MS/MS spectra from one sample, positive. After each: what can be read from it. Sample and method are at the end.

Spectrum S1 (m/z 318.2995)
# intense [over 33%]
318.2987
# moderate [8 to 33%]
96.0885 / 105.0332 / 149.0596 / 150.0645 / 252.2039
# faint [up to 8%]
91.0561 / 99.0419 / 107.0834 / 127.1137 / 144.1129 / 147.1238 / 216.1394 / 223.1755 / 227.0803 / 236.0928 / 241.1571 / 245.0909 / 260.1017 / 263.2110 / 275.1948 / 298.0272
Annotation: Fragment formulas: 107.0834 C8H11+, 99.0419 C5H7O2+. Tentative composition C18H40NO3+. Eluted at 260 s.

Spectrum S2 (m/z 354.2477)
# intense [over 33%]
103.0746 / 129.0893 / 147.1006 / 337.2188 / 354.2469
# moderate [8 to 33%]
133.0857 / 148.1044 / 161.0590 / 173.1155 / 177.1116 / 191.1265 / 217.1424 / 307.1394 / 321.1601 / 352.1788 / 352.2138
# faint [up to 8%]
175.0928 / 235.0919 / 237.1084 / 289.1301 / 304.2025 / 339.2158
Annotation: Neutral losses: NH3 to 337.2188. Tentative composition C16H36NO7+. Estimated probability 0.58. Eluted at 201 s.
Chance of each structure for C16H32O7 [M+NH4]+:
- C=CCOCCOCCOCCOCCOCCOCCOC (0.14)
- none of these (0.86)

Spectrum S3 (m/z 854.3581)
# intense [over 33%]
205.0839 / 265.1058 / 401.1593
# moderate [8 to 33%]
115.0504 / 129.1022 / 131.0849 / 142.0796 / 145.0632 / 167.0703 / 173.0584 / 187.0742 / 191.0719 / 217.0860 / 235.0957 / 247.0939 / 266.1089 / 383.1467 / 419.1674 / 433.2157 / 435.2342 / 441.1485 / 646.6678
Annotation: Fragments: 265.1058 C14H17O5+, 217.0860 C13H13O3+, 205.0839 C12H13O3+, 167.0703 C9H11O3+. C44H56NO16+; most likely C44H52O16 as [M+NH4]+. No structure assigned. Estimated probability 0.84. Eluted at 215 s.

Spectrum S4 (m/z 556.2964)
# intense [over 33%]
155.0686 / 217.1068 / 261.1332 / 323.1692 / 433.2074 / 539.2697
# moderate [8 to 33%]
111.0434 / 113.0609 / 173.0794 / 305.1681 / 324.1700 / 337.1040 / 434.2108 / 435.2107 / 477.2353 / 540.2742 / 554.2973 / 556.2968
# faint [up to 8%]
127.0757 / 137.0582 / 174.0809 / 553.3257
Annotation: Neutral losses: NH3 to 539.2697. C24H46NO13+; most likely C24H42O13 as [M+NH4]+. No structure assigned. Likely class: Carboxylic acids and derivatives. Estimated probability 0.94. Eluted at 213 s.
Chance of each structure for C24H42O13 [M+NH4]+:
- O=C(CCCCC(=O)OCCOCCOC(=O)CCCCC(=O)OCCOCCO)OCCOCCO (in silico) (0.13)
- none of these (0.87)

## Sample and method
Sample origin: Homo sapiens
Acquired on: maXis
Material: skin swab
Data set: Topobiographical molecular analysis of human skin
